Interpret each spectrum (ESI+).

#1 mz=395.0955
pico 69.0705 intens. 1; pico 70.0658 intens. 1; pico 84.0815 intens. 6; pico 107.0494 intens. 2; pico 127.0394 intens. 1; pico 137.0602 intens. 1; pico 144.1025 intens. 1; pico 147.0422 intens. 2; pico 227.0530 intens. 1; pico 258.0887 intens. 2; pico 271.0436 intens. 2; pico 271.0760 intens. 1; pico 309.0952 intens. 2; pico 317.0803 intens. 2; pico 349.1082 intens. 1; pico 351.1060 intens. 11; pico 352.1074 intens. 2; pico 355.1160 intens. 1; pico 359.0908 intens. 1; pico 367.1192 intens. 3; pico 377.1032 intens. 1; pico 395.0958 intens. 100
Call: Mass differences fit CO2 to 351.1060, C3H2O3 to 309.0952. By mass alone: 144.1025 C7H14NO2+, 127.0394 C6H7O3+, 107.0494 C7H7O+, 84.0815 C5H10N+, 70.0658 C4H8N+, 69.0705 C5H9+. Often a marker: 84.0815 (lysine or pipecolate immonium); isomers are possible. Elutes at 563 s.

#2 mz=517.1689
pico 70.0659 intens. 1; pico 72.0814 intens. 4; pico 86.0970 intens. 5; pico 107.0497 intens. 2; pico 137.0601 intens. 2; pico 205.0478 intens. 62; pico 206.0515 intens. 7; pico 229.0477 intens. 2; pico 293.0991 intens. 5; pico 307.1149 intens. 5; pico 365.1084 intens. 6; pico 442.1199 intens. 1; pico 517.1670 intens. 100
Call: Candidate ion formulas, none certain: C22H33N2O8S2+ 0.10. By mass alone: 86.0970 C5H12N+, 72.0814 C4H10N+. Elutes at 563 s.

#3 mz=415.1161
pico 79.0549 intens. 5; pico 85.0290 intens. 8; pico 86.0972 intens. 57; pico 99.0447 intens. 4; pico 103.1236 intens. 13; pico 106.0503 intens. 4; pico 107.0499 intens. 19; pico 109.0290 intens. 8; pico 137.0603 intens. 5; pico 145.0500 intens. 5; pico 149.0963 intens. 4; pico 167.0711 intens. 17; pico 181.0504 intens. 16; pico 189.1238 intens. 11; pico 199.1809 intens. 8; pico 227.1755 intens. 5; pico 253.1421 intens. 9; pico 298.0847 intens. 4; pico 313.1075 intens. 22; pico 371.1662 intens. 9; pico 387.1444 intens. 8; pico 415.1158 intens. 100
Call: By mass alone: 167.0711 C9H11O3+, 109.0290 C6H5O2+, 107.0499 C7H7O+, 106.0503 C3H8NO3+, 103.1236 C5H15N2+, 99.0447 C5H7O2+, 86.0972 C5H12N+, 85.0290 C4H5O2+, 79.0549 C6H7+. Often a marker: 86.0972 (leucine or isoleucine immonium); isomers are possible. Elutes at 560 s.

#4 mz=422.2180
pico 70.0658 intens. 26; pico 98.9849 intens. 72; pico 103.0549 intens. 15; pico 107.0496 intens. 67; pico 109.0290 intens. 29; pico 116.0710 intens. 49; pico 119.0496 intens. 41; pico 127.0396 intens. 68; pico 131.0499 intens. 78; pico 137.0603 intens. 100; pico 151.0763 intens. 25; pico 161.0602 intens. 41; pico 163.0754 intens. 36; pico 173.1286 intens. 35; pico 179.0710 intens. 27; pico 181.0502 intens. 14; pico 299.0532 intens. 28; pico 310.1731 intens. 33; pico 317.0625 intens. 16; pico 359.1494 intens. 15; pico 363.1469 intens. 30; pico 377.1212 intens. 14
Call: Ion formula probably C22H32NO7+. Estimated probability 0.79. Elutes at 560 s.
Peaks: 103.0549 C8H7+; 107.0496 C7H7O+; 109.0290 C6H5O2+; 119.0496 C8H7O+; 127.0396 C6H7O3+; 131.0499 C9H7O+; 137.0603 C8H9O2+; 151.0763 C9H11O2+; 161.0602 C10H9O2+; 163.0754 C10H11O2+; 179.0710 C10H11O3+; 181.0502 C9H9O4+; 363.1469 C19H23O7+ (C3H9N lost)

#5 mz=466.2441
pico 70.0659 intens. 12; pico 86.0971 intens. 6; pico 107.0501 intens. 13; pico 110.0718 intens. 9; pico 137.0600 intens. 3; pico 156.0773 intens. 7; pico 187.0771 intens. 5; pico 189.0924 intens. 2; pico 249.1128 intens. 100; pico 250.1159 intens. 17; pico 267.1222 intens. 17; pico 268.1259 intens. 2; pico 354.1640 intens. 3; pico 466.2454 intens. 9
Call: Ion formula probably C24H36NO8+. Estimated probability 0.51. Elutes at 561 s.
Peaks: 70.0659 C4H8N+; 86.0971 C5H12N+; 107.0501 C7H7O+; 187.0771 C12H11O2+; 249.1128 C14H17O4+; 466.2454 C24H36NO8+ precursor

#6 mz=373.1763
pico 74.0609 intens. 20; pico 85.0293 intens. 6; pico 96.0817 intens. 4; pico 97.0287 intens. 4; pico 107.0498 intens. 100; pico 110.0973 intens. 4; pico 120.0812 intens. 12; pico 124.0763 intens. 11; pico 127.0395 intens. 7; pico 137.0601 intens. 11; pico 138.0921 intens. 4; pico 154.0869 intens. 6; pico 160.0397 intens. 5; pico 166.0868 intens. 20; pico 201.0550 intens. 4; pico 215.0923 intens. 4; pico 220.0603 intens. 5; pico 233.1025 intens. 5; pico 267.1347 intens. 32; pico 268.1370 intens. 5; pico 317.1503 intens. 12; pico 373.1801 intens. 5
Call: Candidate ion formulas, none certain: C20H25N2O5+ 0.59. If right, neutral C20H24N2O5, [M+H]+. If C20H25N2O5+: peaks explained: 267.1347 C13H19N2O4+, 215.0923 C10H15O5+, 201.0550 C12H9O3+, 166.0868 C9H12NO2+, 160.0397 C9H6NO2+, 154.0869 C8H12NO2+, 137.0601 C8H9O2+, 127.0395 C6H7O3+, 124.0763 C7H10NO+, 120.0812 C8H10N+, 110.0973 C7H12N+, 107.0498 C7H7O+, 97.0287 C5H5O2+, 85.0293 C4H5O2+, 74.0609 C3H8NO+. Elutes at 561 s.

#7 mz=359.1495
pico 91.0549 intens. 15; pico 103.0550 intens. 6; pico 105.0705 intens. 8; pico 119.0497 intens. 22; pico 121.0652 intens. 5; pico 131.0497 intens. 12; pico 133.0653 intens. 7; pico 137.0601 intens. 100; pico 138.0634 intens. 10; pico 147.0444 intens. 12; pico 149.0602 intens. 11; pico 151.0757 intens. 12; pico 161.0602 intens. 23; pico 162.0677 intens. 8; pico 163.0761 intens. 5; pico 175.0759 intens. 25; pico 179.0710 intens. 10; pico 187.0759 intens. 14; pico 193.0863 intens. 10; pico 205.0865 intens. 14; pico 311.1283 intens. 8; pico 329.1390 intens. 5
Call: Tentatively COc1cc(C(O)C(CO)Oc2ccc(C=CCO)cc2OC)ccc1O (C20H24O7, [M+H-H2O]+). Estimated probability 0.59. Elutes at 559 s.
Ranked candidates for C20H24O7 [M+H-H2O]+: COc1cc(C(O)C(CO)Oc2ccc(C=CCO)cc2OC)ccc1O 0.59; none of these 0.41
Peaks: 91.0549 C7H7+; 103.0550 C8H7+; 105.0705 C8H9+; 119.0497 C8H7O+; 121.0652 C8H9O+; 131.0497 C9H7O+; 133.0653 C9H9O+; 137.0601 C8H9O2+; 147.0444 C9H7O2+; 149.0602 C9H9O2+; 151.0757 C9H11O2+; 161.0602 C10H9O2+; 163.0761 C10H11O2+; 175.0759 C11H11O2+; 179.0710 C10H11O3+; 187.0759 C12H11O2+; 193.0863 C11H13O3+; 205.0865 C12H13O3+

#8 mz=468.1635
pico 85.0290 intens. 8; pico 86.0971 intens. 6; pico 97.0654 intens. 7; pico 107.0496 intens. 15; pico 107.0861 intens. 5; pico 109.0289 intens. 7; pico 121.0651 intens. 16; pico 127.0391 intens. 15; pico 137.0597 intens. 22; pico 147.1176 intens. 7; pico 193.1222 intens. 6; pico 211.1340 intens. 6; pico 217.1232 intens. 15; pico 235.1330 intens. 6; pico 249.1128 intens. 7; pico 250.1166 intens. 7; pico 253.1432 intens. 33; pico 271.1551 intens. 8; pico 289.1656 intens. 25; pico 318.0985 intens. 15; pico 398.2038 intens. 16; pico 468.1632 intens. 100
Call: Ion C23H27NNaO8+, likely [M+Na]+ of C23H27NO8; structure open. Another ion of the same compound would help confirm this. Estimated probability 0.89. Elutes at 559 s.
Peaks: 85.0290 C4H5O2+; 86.0971 C5H12N+; 97.0654 C6H9O+; 107.0496 C7H7O+; 107.0861 C8H11+; 109.0289 C6H5O2+; 121.0651 C8H9O+; 127.0391 C6H7O3+; 137.0597 C8H9O2+; 147.1176 C11H15+; 211.1340 C12H19O3+; 217.1232 C14H17O2+; 249.1128 C14H17O4+; 271.1551 C14H23O5+; 318.0985 C16H16NO6+; 468.1632 C23H27NNaO8+ precursor

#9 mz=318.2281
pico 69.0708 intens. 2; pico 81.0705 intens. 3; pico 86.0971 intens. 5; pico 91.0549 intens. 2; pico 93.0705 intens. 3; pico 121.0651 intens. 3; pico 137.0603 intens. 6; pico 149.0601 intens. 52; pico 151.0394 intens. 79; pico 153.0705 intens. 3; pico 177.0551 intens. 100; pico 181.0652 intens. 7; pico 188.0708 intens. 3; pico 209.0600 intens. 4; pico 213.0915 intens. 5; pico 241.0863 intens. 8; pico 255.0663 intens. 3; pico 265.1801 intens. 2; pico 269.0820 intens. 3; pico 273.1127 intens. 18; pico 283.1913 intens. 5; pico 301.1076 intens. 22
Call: Ion formula probably C16H32NO5+. This spectrum alone may not be enough to confirm it. Much of the strong signal is not assigned to this ion. Elutes at 559 s.

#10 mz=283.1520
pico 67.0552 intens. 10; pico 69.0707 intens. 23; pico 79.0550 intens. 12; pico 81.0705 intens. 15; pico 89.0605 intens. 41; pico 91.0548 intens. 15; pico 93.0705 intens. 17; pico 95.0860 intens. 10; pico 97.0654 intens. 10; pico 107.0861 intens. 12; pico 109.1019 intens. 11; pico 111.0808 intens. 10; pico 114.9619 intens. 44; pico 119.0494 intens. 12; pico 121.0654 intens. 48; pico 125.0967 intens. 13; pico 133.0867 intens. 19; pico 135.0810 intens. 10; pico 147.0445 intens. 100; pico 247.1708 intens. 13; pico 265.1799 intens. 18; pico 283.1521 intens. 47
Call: Ion C13H24NaO5+, likely [M+Na]+ of C13H24O5; structure open. Another ion of the same compound would help confirm this. Estimated probability 0.76. Elutes at 558 s.
Peaks: 67.0552 C5H7+; 69.0707 C5H9+; 79.0550 C6H7+; 81.0705 C6H9+; 89.0605 C4H9O2+; 91.0548 C7H7+; 93.0705 C7H9+; 95.0860 C7H11+; 97.0654 C6H9O+; 107.0861 C8H11+; 109.1019 C8H13+; 111.0808 C7H11O+; 119.0494 C8H7O+; 121.0654 C8H9O+; 125.0967 C8H13O+; 133.0867 C6H13O3+; 135.0810 C9H11O+; 283.1521 C13H24NaO5+ precursor

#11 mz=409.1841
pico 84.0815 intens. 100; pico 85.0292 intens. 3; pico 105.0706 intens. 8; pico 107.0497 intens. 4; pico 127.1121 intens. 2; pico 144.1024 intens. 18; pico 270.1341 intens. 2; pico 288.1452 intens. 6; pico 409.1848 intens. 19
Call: By mass alone: 144.1024 C7H14NO2+, 105.0706 C8H9+, 84.0815 C5H10N+. Often a marker: 84.0815 (lysine or pipecolate immonium); isomers are possible. Elutes at 558 s.

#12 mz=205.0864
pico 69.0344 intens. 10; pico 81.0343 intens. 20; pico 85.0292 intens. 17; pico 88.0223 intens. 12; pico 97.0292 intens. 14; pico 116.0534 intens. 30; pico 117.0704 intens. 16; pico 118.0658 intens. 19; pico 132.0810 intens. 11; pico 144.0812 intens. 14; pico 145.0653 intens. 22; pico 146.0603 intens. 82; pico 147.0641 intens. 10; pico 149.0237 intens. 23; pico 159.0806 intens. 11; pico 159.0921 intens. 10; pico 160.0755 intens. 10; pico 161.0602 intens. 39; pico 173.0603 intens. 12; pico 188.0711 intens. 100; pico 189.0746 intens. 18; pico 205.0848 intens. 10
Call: Ion formula probably C12H13O3+. Much of the strong signal is not assigned to this ion. Elutes at 561 s.

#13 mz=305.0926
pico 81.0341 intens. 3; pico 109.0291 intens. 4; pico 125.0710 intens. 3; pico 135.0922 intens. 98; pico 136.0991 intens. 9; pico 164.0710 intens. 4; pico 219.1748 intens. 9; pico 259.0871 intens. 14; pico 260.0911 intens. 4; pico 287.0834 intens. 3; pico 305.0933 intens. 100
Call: Ion formula probably C18H13N2O3+. Elutes at 560 s.

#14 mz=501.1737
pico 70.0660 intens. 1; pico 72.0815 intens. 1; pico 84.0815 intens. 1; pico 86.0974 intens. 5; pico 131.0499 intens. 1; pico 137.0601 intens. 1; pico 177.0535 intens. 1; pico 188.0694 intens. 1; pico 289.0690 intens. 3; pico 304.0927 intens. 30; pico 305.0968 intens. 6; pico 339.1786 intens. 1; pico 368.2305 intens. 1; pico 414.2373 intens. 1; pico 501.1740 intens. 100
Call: Candidate ion formulas, none certain: C21H29N2O12+ 0.08. Elutes at 562 s.

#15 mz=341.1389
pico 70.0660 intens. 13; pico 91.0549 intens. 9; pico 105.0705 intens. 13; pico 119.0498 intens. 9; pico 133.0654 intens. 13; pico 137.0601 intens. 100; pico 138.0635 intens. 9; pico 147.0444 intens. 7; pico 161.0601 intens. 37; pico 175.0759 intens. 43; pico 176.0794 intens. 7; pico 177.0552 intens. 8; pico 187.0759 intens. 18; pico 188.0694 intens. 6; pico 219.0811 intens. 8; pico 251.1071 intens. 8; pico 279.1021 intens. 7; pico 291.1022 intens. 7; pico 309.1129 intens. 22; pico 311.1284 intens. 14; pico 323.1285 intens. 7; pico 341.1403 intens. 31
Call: Candidate ion formulas, none certain: C12H25N2O7S+ 0.76. If right, neutral C12H24N2O7S, [M+H]+. If C12H25N2O7S+: assigned ions: 323.1285 C12H23N2O6S+, 311.1284 C11H23N2O6S+, 309.1129 C11H21N2O6S+, 291.1022 C11H19N2O5S+, 279.1021 C10H19N2O5S+, 251.1071 C9H19N2O4S+, 219.0811 C8H15N2O3S+, 187.0759 C12H11O2+, 177.0552 C10H9O3+, 175.0759 C11H11O2+, 161.0601 C10H9O2+, 147.0444 C9H7O2+, 137.0601 C8H9O2+, 133.0654 C9H9O+, 119.0498 C8H7O+, 105.0705 C8H9+, 91.0549 C7H7+, 70.0660 C4H8N+. Mass differences fit CH2O to 311.1284, CH4O to 309.1129. Elutes at 558 s.

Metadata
Organism: Cyrtopodium glutiniferum
Mass spectrometer: Q Exactive Plus
Study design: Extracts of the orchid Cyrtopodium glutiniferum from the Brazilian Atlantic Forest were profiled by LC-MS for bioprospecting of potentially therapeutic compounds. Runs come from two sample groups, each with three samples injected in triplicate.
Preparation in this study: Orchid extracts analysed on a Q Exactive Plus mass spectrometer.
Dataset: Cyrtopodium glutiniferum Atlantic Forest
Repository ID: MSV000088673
